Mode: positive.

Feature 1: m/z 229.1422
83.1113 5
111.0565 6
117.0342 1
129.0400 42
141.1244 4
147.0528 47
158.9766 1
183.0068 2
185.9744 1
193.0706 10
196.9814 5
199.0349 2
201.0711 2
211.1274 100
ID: Best ion formula, uncertain: C12H21O4+. This scan alone may not settle the call. Much of the strong signal is not assigned to this ion. Observed at 0.1 min.

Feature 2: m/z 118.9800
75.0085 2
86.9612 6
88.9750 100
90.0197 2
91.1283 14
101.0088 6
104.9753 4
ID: Reads as inorganic or metal-containing ion. This scan alone may not settle the call. Observed at 0.3 min.

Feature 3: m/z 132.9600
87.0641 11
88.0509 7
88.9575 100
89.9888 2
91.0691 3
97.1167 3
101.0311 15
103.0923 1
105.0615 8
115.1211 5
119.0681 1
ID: Reads as inorganic or metal-containing ion. This scan alone may not settle the call. Observed at 0.3 min.

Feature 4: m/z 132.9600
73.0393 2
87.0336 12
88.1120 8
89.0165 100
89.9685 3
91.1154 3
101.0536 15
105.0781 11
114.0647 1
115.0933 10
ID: Reads as inorganic or metal-containing ion. This scan alone may not settle the call. Observed at 0.9 min.

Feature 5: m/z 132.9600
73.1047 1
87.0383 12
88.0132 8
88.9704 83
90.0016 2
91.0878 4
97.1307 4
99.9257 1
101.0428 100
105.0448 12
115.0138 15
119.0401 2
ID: Reads as inorganic or metal-containing ion. This scan alone may not settle the call. Observed at 1.4 min.

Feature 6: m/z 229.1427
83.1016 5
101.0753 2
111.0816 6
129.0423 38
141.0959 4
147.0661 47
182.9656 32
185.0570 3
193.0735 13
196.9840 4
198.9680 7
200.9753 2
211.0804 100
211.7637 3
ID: Best ion formula, uncertain: C12H21O4+. This scan alone may not settle the call. Much of the strong signal is not assigned to this ion. Observed at 1.5 min.

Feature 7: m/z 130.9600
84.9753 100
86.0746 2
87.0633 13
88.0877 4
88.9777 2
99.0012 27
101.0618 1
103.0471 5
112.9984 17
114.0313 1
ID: Reads as inorganic or metal-containing ion. This scan alone may not settle the call. Observed at 1.5 min.

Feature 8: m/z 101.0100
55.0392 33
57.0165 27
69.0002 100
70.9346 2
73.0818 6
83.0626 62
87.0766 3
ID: Reads as inorganic or metal-containing ion. This scan alone may not settle the call. Observed at 1.5 min.

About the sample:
MS platform: LTQ Orbitrap Velos (Thermo Scientific)
Sample metadata: run type: pooled QC
Dataset: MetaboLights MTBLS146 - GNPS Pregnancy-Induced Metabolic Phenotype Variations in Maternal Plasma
Keywords: Homo sapiens
Accession: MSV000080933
